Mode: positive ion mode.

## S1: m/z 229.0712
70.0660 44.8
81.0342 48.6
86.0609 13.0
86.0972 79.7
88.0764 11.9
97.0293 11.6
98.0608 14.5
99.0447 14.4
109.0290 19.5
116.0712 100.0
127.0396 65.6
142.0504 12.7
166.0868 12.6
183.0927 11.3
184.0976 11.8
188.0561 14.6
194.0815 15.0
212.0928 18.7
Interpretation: Losses from the precursor: C5H8O4 to 97.0293. Fragments with one fitting formula: 127.0396 C6H7O3+, 109.0290 C6H5O2+, 99.0447 C5H7O2+, 98.0608 C5H8NO+, 97.0293 C5H5O2+, 86.0609 C4H8NO+, 81.0342 C5H5O+, 70.0660 C4H8N+. Often a marker: 70.0660 (proline immonium); isomers are possible. RT 4.9 min.

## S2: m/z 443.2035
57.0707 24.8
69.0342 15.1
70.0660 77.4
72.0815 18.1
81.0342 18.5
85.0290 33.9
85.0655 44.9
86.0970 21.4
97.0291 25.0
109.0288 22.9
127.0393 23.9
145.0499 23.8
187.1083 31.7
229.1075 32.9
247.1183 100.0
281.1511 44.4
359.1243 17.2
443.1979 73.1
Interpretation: Losses from the precursor: C6H10O5 to 281.1511. Fragments with one fitting formula: 127.0393 C6H7O3+, 109.0288 C6H5O2+, 97.0291 C5H5O2+, 86.0970 C5H12N+, 85.0655 C5H9O+, 85.0290 C4H5O2+, 81.0342 C5H5O+, 72.0815 C4H10N+, 69.0342 C4H5O+. Often a marker: 86.0970 (leucine or isoleucine immonium); isomers are possible. RT 4.9 min.

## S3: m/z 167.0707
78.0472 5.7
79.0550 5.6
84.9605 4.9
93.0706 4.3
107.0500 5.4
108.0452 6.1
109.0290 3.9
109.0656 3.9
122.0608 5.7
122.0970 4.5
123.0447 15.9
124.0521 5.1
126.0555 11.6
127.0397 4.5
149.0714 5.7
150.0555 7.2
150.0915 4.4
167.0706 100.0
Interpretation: Composition C9H11O3+; not identified further. Possibly formed in the source. RT 4.9 min.

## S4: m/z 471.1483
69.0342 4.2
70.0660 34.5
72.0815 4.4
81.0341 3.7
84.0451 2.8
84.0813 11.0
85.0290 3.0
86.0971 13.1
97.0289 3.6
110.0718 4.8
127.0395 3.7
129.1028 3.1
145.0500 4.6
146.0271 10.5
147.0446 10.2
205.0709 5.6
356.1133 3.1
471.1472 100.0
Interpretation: Fragments with one fitting formula: 145.0500 C6H9O4+, 129.1028 C6H13N2O+, 127.0395 C6H7O3+, 110.0718 C5H8N3+, 97.0289 C5H5O2+, 86.0971 C5H12N+, 85.0290 C4H5O2+, 84.0813 C5H10N+, 84.0451 C4H6NO+, 81.0341 C5H5O+, 72.0815 C4H10N+, 70.0660 C4H8N+, 69.0342 C4H5O+. Often a marker: 86.0971 (leucine or isoleucine immonium), 84.0813 (lysine or pipecolate immonium), 70.0660 (proline immonium); isomers are possible. RT 4.9 min.

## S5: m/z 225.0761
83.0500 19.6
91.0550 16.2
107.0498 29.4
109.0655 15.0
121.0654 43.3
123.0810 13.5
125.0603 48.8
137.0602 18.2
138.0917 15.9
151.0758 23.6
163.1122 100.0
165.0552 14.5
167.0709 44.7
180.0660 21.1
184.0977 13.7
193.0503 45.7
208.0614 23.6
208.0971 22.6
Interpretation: C11H13O5+; most likely C11H12O5 as [M+H]+. No structure assigned. RT 4.8 min.
Peak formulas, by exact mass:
- m/z 193.0503 C10H9O4+ loss of CH4O
- m/z 167.0709 C9H11O3+ loss of C2H2O2
- m/z 165.0552 C9H9O3+ loss of C2H4O2
- m/z 151.0758 C9H11O2+ loss of C2H2O3
- m/z 137.0602 C8H9O2+ loss of C3H4O3
- m/z 125.0603 C7H9O2+ loss of C4H4O3
- m/z 123.0810 C8H11O+ loss of C3H2O4
- m/z 121.0654 C8H9O+ loss of C3H4O4
- m/z 109.0655 C7H9O+ loss of C4H4O4
- m/z 107.0498 C7H7O+ loss of C4H6O4
- m/z 91.0550 C7H7+ loss of C4H6O5
- m/z 83.0500 C5H7O+ loss of C6H6O4

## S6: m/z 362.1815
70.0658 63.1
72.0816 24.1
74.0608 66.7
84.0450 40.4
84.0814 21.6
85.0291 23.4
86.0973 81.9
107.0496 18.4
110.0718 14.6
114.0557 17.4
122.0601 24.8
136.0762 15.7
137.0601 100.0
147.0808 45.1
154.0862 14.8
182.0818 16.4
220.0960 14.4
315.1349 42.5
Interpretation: Ion formula probably C16H28NO8+. RT 4.8 min.
Peak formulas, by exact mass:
- m/z 182.0818 C9H12NO3+ loss of C7H16O5
- m/z 154.0862 C8H12NO2+
- m/z 147.0808 C10H11O+
- m/z 137.0601 C8H9O2+
- m/z 136.0762 C8H10NO+
- m/z 122.0601 C7H8NO+
- m/z 114.0557 C5H8NO2+
- m/z 107.0496 C7H7O+
- m/z 86.0973 C5H12N+
- m/z 85.0291 C4H5O2+
- m/z 84.0814 C5H10N+
- m/z 84.0450 C4H6NO+
- m/z 74.0608 C3H8NO+
- m/z 72.0816 C4H10N+
- m/z 70.0658 C4H8N+

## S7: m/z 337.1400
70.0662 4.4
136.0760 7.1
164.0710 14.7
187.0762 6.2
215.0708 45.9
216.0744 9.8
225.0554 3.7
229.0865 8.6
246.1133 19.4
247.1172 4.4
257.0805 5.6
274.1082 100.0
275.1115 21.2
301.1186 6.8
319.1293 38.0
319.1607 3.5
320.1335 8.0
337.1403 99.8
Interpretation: Ion formula probably C16H21N2O6+. RT 4.9 min.
Peak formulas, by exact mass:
- m/z 337.1403 C16H21N2O6+ (precursor)
- m/z 274.1082 C15H16NO4+ loss of CH5NO2
- m/z 246.1133 C14H16NO3+ loss of C2H5NO3
- m/z 229.0865 C14H13O3+ loss of C2H8N2O3
- m/z 215.0708 C13H11O3+ loss of C3H10N2O3
- m/z 187.0762 C12H11O2+ loss of C4H10N2O4
- m/z 164.0710 C9H10NO2+ loss of C7H11NO4
- m/z 136.0760 C8H10NO+
- m/z 70.0662 C4H8N+

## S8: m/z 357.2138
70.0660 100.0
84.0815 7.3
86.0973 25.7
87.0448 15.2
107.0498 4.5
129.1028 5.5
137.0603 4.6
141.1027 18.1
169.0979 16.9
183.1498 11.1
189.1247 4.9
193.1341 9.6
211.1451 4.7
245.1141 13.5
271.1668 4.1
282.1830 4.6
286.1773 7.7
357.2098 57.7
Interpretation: Fragments with one fitting formula: 169.0979 C8H13N2O2+, 141.1027 C7H13N2O+, 129.1028 C6H13N2O+, 87.0448 C4H7O2+, 86.0973 C5H12N+, 84.0815 C5H10N+. Often a marker: 86.0973 (leucine or isoleucine immonium); isomers are possible. RT 4.9 min.

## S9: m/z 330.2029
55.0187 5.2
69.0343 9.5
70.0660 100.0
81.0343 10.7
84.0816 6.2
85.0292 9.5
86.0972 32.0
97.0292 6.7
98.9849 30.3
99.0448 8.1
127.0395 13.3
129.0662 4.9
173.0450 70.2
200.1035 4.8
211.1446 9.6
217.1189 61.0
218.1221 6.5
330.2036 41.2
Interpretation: Tentatively Ile-Pro-Thr, CCC(C)C(N)C(=O)N1CCCC1C(=O)NC(C(=O)O)C(C)O or a related isomer (C15H27N3O5, [M+H]+). RT 4.9 min.
Peak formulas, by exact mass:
- m/z 330.2036 C15H28N3O5+ (precursor)
- m/z 217.1189 C9H17N2O4+ loss of C6H11NO
- m/z 211.1446 C11H19N2O2+ loss of C4H9NO3
- m/z 200.1035 C8H14N3O3+ loss of C7H14O2
- m/z 173.0450 C7H9O5+ loss of C8H19N3
- m/z 129.0662 C5H9N2O2+
- m/z 127.0395 C6H7O3+
- m/z 99.0448 C5H7O2+
- m/z 97.0292 C5H5O2+
- m/z 86.0972 C5H12N+
- m/z 85.0292 C4H5O2+
- m/z 84.0816 C5H10N+
- m/z 81.0343 C5H5O+
- m/z 70.0660 C4H8N+
- m/z 69.0343 C4H5O+
- m/z 55.0187 C3H3O+

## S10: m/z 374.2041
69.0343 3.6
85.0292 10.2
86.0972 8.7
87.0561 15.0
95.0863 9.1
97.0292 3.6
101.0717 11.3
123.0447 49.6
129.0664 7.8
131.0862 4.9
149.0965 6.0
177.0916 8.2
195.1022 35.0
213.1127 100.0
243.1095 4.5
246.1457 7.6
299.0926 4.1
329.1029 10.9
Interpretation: Fragments with one fitting formula: 149.0965 C10H13O+, 129.0664 C5H9N2O2+, 123.0447 C7H7O2+, 101.0717 C4H9N2O+, 95.0863 C7H11+, 87.0561 C3H7N2O+, 86.0972 C5H12N+, 85.0292 C4H5O2+. RT 4.8 min.

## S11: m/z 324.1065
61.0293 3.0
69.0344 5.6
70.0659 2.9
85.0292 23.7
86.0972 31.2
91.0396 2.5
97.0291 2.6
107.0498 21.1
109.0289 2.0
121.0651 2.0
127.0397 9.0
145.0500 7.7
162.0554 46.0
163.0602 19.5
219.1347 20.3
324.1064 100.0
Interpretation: C13H19NNaO7+; most likely C13H19NO7 as [M+Na]+. No structure assigned. This ion alone may not settle the call. RT 4.8 min.
Peak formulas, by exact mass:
- m/z 324.1064 C13H19NNaO7+ (precursor)
- m/z 162.0554 C9H8NO2+ loss of C4H11NaO5
- m/z 145.0500 C6H9O4+ loss of C7H10NNaO3
- m/z 127.0397 C6H7O3+ loss of C7H12NNaO4
- m/z 121.0651 C8H9O+
- m/z 109.0289 C6H5O2+
- m/z 107.0498 C7H7O+
- m/z 97.0291 C5H5O2+
- m/z 91.0396 C3H7O3+
- m/z 86.0972 C5H12N+
- m/z 85.0292 C4H5O2+
- m/z 70.0659 C4H8N+
- m/z 69.0344 C4H5O+
- m/z 61.0293 C2H5O2+

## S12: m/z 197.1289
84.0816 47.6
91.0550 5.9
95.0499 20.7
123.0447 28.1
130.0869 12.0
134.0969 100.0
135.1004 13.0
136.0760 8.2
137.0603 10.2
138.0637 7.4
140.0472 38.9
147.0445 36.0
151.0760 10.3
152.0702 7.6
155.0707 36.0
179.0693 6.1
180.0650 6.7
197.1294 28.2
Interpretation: C10H17N2O2+; most likely C10H16N2O2 as [M+H]+. No structure assigned. RT 4.8 min.
Structure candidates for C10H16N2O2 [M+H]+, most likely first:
- alpha-Amino-1H-pyrrole-1-hexanoic acid, NC(CCCCn1cccc1)C(=O)O: 0.19
- Amyclenomycin, NC1C=CC(CCC(N)C(=O)O)C=C1: 0.05
- none of these: 0.76
Peak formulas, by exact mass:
- m/z 197.1294 C10H17N2O2+ (precursor)
- m/z 151.0760 C9H11O2+ loss of CH6N2
- m/z 137.0603 C8H9O2+ loss of C2H8N2
- m/z 136.0760 C8H10NO+ loss of C2H7NO
- m/z 134.0969 C9H12N+ loss of CH5NO2
- m/z 130.0869 C6H12NO2+ loss of C4H5N
- m/z 123.0447 C7H7O2+ loss of C3H10N2
- m/z 95.0499 C6H7O+ loss of C4H10N2O
- m/z 91.0550 C7H7+ loss of C3H10N2O2
- m/z 84.0816 C5H10N+ loss of C5H7NO2

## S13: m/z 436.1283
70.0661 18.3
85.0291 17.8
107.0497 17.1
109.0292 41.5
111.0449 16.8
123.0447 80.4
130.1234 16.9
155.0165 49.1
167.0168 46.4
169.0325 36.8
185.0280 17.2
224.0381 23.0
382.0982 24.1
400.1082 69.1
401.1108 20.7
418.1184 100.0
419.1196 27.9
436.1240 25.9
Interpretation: Probably not a sample metabolite as such: iron adduct ion, FeC16H30NO9+. RT 4.9 min.

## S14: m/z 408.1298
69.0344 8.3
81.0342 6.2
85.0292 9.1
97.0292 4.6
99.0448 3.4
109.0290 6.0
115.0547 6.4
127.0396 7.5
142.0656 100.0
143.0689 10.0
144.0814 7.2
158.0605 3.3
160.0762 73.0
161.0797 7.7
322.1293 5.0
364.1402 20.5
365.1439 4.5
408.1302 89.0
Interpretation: C19H22NO9+; most likely C19H21NO9 as [M+H]+. No structure assigned. RT 4.9 min.
Structure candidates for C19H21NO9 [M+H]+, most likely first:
- O=C(O)CC(=O)OCC1OC(OCc2cnc3ccccc3c2)C(O)C(O)C1O (in silico): 0.06
- O=C(O)CC(=O)OCC1OC(OCc2ccc3cccnc3c2)C(O)C(O)C1O (in silico): 0.04
- none of these: 0.90
Peak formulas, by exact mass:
- m/z 408.1302 C19H22NO9+ (precursor)
- m/z 364.1402 C18H22NO7+ loss of CO2
- m/z 322.1293 C16H20NO6+ loss of C3H2O3
- m/z 160.0762 C10H10NO+
- m/z 144.0814 C10H10N+
- m/z 142.0656 C10H8N+
- m/z 127.0396 C6H7O3+
- m/z 115.0547 C9H7+
- m/z 109.0290 C6H5O2+
- m/z 97.0292 C5H5O2+
- m/z 85.0292 C4H5O2+
- m/z 81.0342 C5H5O+
- m/z 69.0344 C4H5O+

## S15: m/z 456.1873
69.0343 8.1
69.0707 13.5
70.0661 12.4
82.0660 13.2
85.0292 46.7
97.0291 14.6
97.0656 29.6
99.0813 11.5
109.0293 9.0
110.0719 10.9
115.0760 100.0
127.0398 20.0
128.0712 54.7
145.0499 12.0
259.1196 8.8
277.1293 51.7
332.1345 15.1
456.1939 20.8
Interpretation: Ion formula probably C21H30NO10+. This ion alone may not settle the call. RT 4.9 min.
Peak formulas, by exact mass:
- m/z 456.1939 C21H30NO10+ (precursor)
- m/z 277.1293 C12H21O7+ loss of C9H9NO3
- m/z 259.1196 C12H19O6+ loss of C9H11NO4
- m/z 145.0499 C6H9O4+
- m/z 128.0712 C6H10NO2+
- m/z 127.0398 C6H7O3+
- m/z 115.0760 C6H11O2+
- m/z 109.0293 C6H5O2+
- m/z 99.0813 C6H11O+
- m/z 97.0656 C6H9O+
- m/z 97.0291 C5H5O2+
- m/z 85.0292 C4H5O2+
- m/z 82.0660 C5H8N+
- m/z 70.0661 C4H8N+
- m/z 69.0707 C5H9+
- m/z 69.0343 C4H5O+

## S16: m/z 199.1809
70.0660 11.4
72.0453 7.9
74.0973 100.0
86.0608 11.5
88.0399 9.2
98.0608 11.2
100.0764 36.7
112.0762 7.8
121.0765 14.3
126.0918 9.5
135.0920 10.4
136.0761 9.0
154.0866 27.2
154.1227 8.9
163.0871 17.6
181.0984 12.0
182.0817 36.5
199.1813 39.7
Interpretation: Ion formula probably C11H23N2O+. RT 4.9 min.
Structure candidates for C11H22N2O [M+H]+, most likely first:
- 3-cyclohexyl-1,1-diethylurea, CCN(CC)C(=O)NC1CCCCC1: 0.14
- 3-[(E)-3,3-dimethylbut-1-enyl]-1,1-diethylurea, CCN(CC)C(=O)NC=CC(C)(C)C: 0.04
- none of these: 0.82
Peak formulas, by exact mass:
- m/z 199.1813 C11H23N2O+ (precursor)
- m/z 154.1227 C9H16NO+ loss of C2H7N
- m/z 126.0918 C7H12NO+ loss of C4H11N
- m/z 112.0762 C6H10NO+ loss of C5H13N
- m/z 100.0764 C5H10NO+ loss of C6H13N
- m/z 98.0608 C5H8NO+ loss of C6H15N
- m/z 86.0608 C4H8NO+ loss of C7H15N
- m/z 74.0973 C4H12N+ loss of C7H11NO
- m/z 72.0453 C3H6NO+ loss of C8H17N
- m/z 70.0660 C4H8N+ loss of C7H15NO

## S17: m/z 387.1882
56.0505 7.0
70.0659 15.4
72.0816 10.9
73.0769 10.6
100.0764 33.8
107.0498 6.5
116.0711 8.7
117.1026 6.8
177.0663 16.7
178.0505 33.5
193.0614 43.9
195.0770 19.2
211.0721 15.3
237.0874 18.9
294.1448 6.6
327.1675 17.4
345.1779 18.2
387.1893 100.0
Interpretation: C16H27N4O7+; most likely C16H26N4O7 as [M+H]+. No structure assigned. RT 4.9 min.
Peak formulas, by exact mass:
- m/z 387.1893 C16H27N4O7+ (precursor)
- m/z 345.1779 C14H25N4O6+ loss of C2H2O
- m/z 327.1675 C14H23N4O5+ loss of C2H4O2
- m/z 237.0874 C11H13N2O4+ loss of C5H14N2O3
- m/z 211.0721 C9H11N2O4+ loss of C7H16N2O3
- m/z 195.0770 C9H11N2O3+ loss of C7H16N2O4
- m/z 193.0614 C9H9N2O3+ loss of C7H18N2O4
- m/z 178.0505 C9H8NO3+
- m/z 177.0663 C9H9N2O2+
- m/z 117.1026 C5H13N2O+
- m/z 116.0711 C5H10NO2+
- m/z 107.0498 C7H7O+
- m/z 100.0764 C5H10NO+
- m/z 73.0769 C3H9N2+
- m/z 72.0816 C4H10N+
- m/z 70.0659 C4H8N+
- m/z 56.0505 C3H6N+

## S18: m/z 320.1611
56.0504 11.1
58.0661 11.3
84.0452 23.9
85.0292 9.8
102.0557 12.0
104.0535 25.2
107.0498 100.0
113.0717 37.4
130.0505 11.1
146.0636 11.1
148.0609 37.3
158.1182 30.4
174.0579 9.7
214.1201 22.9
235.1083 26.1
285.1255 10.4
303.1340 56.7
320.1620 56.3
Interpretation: Ion formula probably C16H22N3O4+. This spectrum alone may not be enough to confirm it. RT 4.8 min.
Structure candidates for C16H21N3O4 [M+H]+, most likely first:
- Gly-Phe-Pro, NCC(=O)NC(Cc1ccccc1)C(=O)N1CCCC1C(=O)O: 0.07
- Gly-Pro-Phe, NCC(=O)N1CCCC1C(=O)NC(Cc1ccccc1)C(=O)O: 0.03
- none of these: 0.90
Peak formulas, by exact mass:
- m/z 320.1620 C16H22N3O4+ (precursor)
- m/z 285.1255 C16H17N2O3+ loss of H2O + NH3
- m/z 235.1083 C12H15N2O3+ loss of C4H7NO
- m/z 214.1201 C9H16N3O3+ loss of C7H6O
- m/z 158.1182 C8H16NO2+ loss of C8H6N2O2
- m/z 148.0609 C5H10NO4+ loss of C11H12N2
- m/z 130.0505 C5H8NO3+ loss of C11H14N2O
- m/z 113.0717 C5H9N2O+
- m/z 107.0498 C7H7O+
- m/z 102.0557 C4H8NO2+
- m/z 85.0292 C4H5O2+
- m/z 84.0452 C4H6NO+
- m/z 58.0661 C3H8N+
- m/z 56.0504 C3H6N+

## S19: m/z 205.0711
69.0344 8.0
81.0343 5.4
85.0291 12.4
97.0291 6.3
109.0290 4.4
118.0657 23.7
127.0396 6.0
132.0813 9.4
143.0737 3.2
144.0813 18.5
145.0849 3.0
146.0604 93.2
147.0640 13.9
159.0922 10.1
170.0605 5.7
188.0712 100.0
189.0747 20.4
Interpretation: Composition C8H13O6+; not identified further. This ion alone may not settle the call. Some main peaks are unassigned, so the spectrum may be mixed. RT 4.9 min.

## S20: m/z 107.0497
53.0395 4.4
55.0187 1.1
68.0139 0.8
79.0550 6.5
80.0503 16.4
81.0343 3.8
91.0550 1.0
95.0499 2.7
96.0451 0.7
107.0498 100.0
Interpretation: Composition C7H7O+; not identified further. RT 4.9 min.
Peak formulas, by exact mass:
- m/z 107.0498 C7H7O+ (precursor)
- m/z 81.0343 C5H5O+ loss of C2H2
- m/z 79.0550 C6H7+ loss of CO
- m/z 55.0187 C3H3O+ loss of C4H4
- m/z 53.0395 C4H5+ loss of C3H2O

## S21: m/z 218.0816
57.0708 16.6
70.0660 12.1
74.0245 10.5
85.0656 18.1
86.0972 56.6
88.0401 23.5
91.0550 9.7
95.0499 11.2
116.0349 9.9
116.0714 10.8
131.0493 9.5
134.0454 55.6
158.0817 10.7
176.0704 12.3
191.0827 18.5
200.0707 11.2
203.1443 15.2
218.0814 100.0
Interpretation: Ion formula probably C12H12NO3+. A better scan would help confirm this. RT 4.9 min.

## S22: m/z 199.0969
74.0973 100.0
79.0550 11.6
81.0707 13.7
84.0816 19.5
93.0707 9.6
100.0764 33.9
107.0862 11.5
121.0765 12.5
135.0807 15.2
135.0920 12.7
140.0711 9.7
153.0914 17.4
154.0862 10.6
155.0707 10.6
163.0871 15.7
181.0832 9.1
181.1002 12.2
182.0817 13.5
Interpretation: Losses from the precursor: CH2O2 to 153.0914, CH2O2 + H2O to 135.0807. Fragments with one fitting formula: 155.0707 C8H11O3+, 140.0711 C7H10NO2+, 135.0920 C8H11N2+, 135.0807 C9H11O+, 121.0765 C7H9N2+, 107.0862 C8H11+, 93.0707 C7H9+, 81.0707 C6H9+, 79.0550 C6H7+. RT 4.8 min.

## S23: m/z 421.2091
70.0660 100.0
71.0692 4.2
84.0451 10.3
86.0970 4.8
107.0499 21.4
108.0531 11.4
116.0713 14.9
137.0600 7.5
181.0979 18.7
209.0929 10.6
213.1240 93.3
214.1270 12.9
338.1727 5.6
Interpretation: C20H29N4O6+; most likely C20H28N4O6 as [M+H]+. No structure assigned. Likely class: Polypeptides. RT 4.9 min.
Structure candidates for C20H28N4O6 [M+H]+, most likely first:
- O=C1CCC(C(=O)N2CCCC2C(=O)N2CCCC2C(=O)N2CCCC2C(=O)O)N1 (in silico): 0.10
- none of these: 0.90
Peak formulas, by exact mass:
- m/z 338.1727 C16H24N3O5+ loss of C4H5NO
- m/z 213.1240 C10H17N2O3+
- m/z 209.0929 C10H13N2O3+
- m/z 181.0979 C9H13N2O2+
- m/z 137.0600 C8H9O2+
- m/z 116.0713 C5H10NO2+
- m/z 107.0499 C7H7O+
- m/z 86.0970 C5H12N+
- m/z 84.0451 C4H6NO+
- m/z 70.0660 C4H8N+

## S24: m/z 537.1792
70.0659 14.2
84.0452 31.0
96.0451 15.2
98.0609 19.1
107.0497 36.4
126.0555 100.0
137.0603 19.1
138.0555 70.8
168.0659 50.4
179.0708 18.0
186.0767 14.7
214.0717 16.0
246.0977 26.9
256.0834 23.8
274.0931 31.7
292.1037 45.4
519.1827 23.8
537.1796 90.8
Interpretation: Fragments with one fitting formula: 168.0659 C8H10NO3+, 138.0555 C7H8NO2+, 126.0555 C6H8NO2+, 107.0497 C7H7O+, 98.0609 C5H8NO+, 96.0451 C5H6NO+, 84.0452 C4H6NO+, 70.0659 C4H8N+. Often a marker: 84.0452 (glutamate or glutamine fragment); isomers are possible. RT 4.8 min.

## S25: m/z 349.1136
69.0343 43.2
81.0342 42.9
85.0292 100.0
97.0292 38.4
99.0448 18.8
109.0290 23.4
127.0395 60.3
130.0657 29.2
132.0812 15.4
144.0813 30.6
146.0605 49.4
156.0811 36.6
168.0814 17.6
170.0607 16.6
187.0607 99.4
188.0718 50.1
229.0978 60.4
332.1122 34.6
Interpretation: Losses from the precursor: C6H10O5 to 187.0607. Fragments with one fitting formula: 156.0811 C11H10N+, 146.0605 C9H8NO+, 144.0813 C10H10N+, 132.0812 C9H10N+, 130.0657 C9H8N+, 127.0395 C6H7O3+, 109.0290 C6H5O2+, 99.0448 C5H7O2+, 97.0292 C5H5O2+, 85.0292 C4H5O2+, 81.0342 C5H5O+, 69.0343 C4H5O+. Often a marker: 130.0657 (indole methylene); isomers are possible. RT 4.9 min.

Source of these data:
Organism: Cyrtopodium glutiniferum
Instrument: Q Exactive Plus
Preparation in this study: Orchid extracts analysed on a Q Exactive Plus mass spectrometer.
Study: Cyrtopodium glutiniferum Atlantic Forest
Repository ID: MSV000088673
